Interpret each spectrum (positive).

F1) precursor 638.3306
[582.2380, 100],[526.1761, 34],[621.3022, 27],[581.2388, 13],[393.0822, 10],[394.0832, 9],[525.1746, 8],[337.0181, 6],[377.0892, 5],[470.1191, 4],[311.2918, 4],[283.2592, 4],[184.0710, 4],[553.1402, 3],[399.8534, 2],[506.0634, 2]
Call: Best ion formula, uncertain: C33H54NO7P2+. Another ion of the same compound would help confirm this. Some main peaks are unassigned, so the spectrum may be mixed. Retention 37.2 min.

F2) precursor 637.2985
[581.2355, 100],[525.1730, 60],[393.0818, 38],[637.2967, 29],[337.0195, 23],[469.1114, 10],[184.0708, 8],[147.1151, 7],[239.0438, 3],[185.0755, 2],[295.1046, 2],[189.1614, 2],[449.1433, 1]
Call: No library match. Ranked ion formulas (unconfirmed): C33H51O8P2+ 0.15. Precursor loses C4H8 to 581.2355. Low-mass fragments fit 147.1151 C11H15+. Retention 37.2 min.

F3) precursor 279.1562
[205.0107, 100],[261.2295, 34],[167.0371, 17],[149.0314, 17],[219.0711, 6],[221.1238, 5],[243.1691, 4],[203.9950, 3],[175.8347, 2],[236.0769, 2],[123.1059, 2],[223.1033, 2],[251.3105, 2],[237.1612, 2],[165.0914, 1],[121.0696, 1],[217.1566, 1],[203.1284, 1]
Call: Ion formula C16H23O4+; adduct and structure open. A better scan would help confirm this. Some main peaks are unassigned, so the spectrum may be mixed. Retention 37.5 min.

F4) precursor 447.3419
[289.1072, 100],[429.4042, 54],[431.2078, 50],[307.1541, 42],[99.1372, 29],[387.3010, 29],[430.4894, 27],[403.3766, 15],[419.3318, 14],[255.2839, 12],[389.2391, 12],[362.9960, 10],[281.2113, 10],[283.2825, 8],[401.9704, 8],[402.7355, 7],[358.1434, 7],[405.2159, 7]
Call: Best ion formula, uncertain: C28H47O4+. A better scan would help confirm this. Some main peaks are unassigned, so the spectrum may be mixed. Retention 37.5 min.

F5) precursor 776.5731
[183.9745, 100],[758.6439, 40],[591.4554, 20],[635.5194, 10] C39H71O6+,[678.6216, 10],[512.2722, 10],[534.2130, 7],[733.3091, 7],[522.8080, 6],[734.5939, 5],[737.2959, 4],[717.8390, 4],[448.0176, 4],[691.1638, 4],[430.4032, 4],[357.0231, 4],[584.2601, 4],[264.0494, 3]
Call: Best ion formula, uncertain: C42H83NO9P+. Another ion of the same compound would help confirm this. Confidence 0.51. Retention 37.7 min.

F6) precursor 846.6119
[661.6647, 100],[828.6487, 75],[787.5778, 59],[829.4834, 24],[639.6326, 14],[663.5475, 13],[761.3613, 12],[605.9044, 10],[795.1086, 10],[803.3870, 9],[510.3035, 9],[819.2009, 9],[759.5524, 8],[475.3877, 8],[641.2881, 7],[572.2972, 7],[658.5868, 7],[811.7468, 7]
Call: Best ion formula, uncertain: C46H86NO12+. The selected precursor is its M+2 isotope peak. Retention 37.7 min.

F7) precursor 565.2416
[509.1789, 100] C25H35O7P2+,[223.0493, 80] C11H12O3P+,[279.1113, 70] C15H20O3P+,[453.1182, 56] C21H27O7P2+,[271.2025, 45] C19H27O+,[565.2408, 42] precursor,[215.1406, 38] C15H19O+,[335.1733, 19] C19H28O3P+,[377.0878, 15] C15H23O7P2+,[397.0556, 13] C17H19O7P2+,[159.0788, 13] C11H11O+,[241.0592, 10] C11H14O4P+,[297.1216, 9] C15H22O4P+,[193.0391, 8],[243.1718, 8] C17H23O+,[213.1614, 8] C16H21+,[175.0134, 5] C6H8O4P+,[231.0752, 4]
Call: Best ion formula, uncertain: C29H43O7P2+. Confidence 0.58. Retention 37.7 min.

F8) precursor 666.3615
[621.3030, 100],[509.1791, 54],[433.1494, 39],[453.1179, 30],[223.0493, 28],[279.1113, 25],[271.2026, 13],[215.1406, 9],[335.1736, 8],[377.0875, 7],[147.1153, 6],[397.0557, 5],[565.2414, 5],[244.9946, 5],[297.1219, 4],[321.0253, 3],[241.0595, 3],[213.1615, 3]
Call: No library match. Ranked ion formulas (unconfirmed): C35H58NO7P2+ 0.42. Precursor loses C2H7N to 621.3030. Low-mass fragments fit 147.1153 C11H15+. Retention 37.7 min.

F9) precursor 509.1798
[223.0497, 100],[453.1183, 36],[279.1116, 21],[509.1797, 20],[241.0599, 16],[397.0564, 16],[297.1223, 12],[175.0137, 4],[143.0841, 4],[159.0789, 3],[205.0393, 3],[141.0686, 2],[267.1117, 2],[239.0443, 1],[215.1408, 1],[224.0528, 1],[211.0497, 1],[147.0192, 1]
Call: Likely metal adduct ion. Confidence 0.66. Retention 37.8 min.

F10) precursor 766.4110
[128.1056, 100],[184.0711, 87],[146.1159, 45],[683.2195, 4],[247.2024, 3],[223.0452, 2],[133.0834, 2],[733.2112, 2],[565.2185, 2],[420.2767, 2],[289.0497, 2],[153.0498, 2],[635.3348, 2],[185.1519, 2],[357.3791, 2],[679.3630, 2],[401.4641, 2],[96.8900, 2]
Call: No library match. No formula scored well. Low-mass fragments fit 146.1159 C7H16NO2+, 128.1056 C7H14NO+. Retention 38.0 min.

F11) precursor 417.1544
[417.1541, 100] precursor,[228.9998, 17] C5H11O6P2+,[147.1152, 11] C11H15+,[361.0925, 10] C15H23O6P2+,[305.0303, 5] C11H15O6P2+,[147.0189, 4] C5H8O3P+,[165.0293, 4],[279.1114, 3] C15H20O3P+,[223.0492, 3] C11H12O3P+,[215.1404, 3] C15H19O+,[117.0088, 2],[189.1615, 2] C14H21+,[210.9894, 2] C5H9O5P2+,[215.0807, 1] C10H16O3P+,[161.1308, 1] C12H17+,[159.0788, 1] C11H11O+,[91.0533, 1] C7H7+,[159.0187, 1] C6H8O3P+
Call: Tentatively CC(C)(C)c1ccc(OP2OCC3(COP(O)OC3)CO2)c(C(C)(C)C)c1 or a related isomer (C19H30O6P2, [M+H]+). Confidence 0.51. Retention 38.1 min.
Chance of each structure for C19H30O6P2 [M+H]+: CC(C)(C)c1ccc(OP2OCC3(COP(O)OC3)CO2)c(C(C)(C)C)c1 35%; other 65%

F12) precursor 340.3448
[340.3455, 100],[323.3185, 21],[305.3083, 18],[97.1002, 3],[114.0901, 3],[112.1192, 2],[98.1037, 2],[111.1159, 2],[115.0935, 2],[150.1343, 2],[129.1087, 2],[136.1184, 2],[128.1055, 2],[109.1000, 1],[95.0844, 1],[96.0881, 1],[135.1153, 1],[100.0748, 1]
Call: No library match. No formula scored well. Precursor loses NH3 to 323.3185, H2O + NH3 to 305.3083. Low-mass fragments fit 135.1153 C10H15+, 128.1055 C7H14NO+, 114.0901 C6H12NO+, 111.1159 C8H15+, 109.1000 C8H13+, 100.0748 C5H10NO+, 97.1002 C7H13+, 95.0844 C7H11+. Retention 38.5 min.

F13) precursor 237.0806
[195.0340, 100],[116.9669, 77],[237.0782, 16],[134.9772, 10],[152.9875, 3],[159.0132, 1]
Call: Likely calcium adduct ion: CaC8H21O3S+. Confidence 0.93. Retention 38.6 min.

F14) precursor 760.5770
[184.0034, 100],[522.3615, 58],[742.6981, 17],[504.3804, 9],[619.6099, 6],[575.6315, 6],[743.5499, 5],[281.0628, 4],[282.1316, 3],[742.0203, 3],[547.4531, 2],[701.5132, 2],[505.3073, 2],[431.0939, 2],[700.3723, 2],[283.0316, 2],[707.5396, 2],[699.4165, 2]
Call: Ion formula C42H83NO8P+; adduct and structure open. A better scan would help confirm this. Retention 38.8 min.

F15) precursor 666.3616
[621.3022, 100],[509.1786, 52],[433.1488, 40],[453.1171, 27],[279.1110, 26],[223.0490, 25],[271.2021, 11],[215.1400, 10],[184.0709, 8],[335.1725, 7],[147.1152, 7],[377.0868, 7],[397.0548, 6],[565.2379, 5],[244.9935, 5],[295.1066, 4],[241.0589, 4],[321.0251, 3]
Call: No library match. No formula scored well. Precursor loses C2H7N to 621.3022. Low-mass fragments fit 147.1152 C11H15+. Retention 38.9 min.

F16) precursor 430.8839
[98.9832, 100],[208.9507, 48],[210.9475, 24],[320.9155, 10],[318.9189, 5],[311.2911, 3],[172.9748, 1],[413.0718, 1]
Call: Likely inorganic or metal-containing ion. Confidence 0.80. Retention 39.0 min.

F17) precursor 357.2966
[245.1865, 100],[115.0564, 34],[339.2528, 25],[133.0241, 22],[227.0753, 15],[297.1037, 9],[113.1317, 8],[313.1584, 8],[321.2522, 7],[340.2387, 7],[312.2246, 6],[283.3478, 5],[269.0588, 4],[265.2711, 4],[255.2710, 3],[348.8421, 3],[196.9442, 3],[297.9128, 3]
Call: Ion formula C21H41O4+; adduct and structure open. A better scan would help confirm this. Some main peaks are unassigned, so the spectrum may be mixed. Retention 39.0 min.

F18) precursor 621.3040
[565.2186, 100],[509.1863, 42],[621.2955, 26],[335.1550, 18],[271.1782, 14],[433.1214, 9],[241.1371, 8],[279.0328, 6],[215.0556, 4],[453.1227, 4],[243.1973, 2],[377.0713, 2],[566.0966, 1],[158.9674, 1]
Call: Ion formula C33H51O7P2+; adduct and structure open. A better scan would help confirm this. Retention 39.1 min.

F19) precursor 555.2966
[443.1721, 100] C28H28O3P+,[499.2339, 45] C32H36O3P+,[387.1103, 14] C24H20O3P+,[555.2958, 2] precursor
Call: C36H44O3P+; most likely C36H43O3P as [M+H]+. No structure assigned. Likely class: Benzene and substituted derivatives. Confidence 0.86. Retention 39.1 min.

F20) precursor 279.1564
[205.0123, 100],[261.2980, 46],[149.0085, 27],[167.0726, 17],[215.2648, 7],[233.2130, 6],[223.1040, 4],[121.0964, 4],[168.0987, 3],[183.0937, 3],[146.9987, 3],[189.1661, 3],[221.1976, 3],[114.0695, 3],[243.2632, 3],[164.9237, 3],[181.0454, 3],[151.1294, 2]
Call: Ion formula C16H23O4+; adduct and structure open. A better scan would help confirm this. Some main peaks are unassigned, so the spectrum may be mixed. Retention 39.2 min.

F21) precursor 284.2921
[266.2809, 100] C18H36N+,[267.2149, 55],[239.2131, 21],[196.0695, 12],[209.2538, 12],[238.2345, 9],[223.2482, 9],[156.0196, 9],[159.9879, 8],[237.2878, 8],[102.0965, 8],[158.2016, 8],[224.2343, 8] C15H30N+,[256.2722, 6],[207.0817, 6],[252.1913, 6],[178.2237, 5],[164.0911, 5]
Call: C18H38NO+; most likely C18H37NO as [M+H]+. No structure assigned. Confidence 0.74. Retention 39.3 min.

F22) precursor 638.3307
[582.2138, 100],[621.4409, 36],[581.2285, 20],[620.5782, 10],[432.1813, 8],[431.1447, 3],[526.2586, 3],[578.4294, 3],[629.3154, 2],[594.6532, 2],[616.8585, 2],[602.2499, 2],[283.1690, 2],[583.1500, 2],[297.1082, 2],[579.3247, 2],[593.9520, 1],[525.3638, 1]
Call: Best ion formula, uncertain: C33H54NO7P2+. Another ion of the same compound would help confirm this. Some main peaks are unassigned, so the spectrum may be mixed. Retention 39.4 min.

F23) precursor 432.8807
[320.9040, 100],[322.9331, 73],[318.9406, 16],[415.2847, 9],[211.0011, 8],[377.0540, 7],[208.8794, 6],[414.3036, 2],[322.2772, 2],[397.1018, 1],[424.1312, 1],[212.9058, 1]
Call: Likely inorganic or metal-containing ion. A better scan would help confirm this. Confidence 0.78. Retention 39.5 min.

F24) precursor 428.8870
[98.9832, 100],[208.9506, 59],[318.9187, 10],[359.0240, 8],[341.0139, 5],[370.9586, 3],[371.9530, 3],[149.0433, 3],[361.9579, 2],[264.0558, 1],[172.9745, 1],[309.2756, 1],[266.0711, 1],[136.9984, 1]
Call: Ion formula C9H16Cl6O4P+; adduct and structure open. Retention 39.6 min.

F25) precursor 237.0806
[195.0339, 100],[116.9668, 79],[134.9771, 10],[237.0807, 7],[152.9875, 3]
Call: Likely calcium adduct ion: CaC8H21O3S+. Confidence 0.93. Retention 39.7 min.

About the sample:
Source: Homo sapiens
Instrument: LTQ Orbitrap Velos
Sample metadata: treatment: pandemic H1N1 influenza virus (Cal04); material: cultured lung cells, lipid extract; strain: Calu-3; method: lipidomics LC-MS/MS, positive mode, C18 column, LTQ Orbitrap Velos; extract: MPLEx chloroform/methanol, organic phase (lipids); time: 24 h
Dataset: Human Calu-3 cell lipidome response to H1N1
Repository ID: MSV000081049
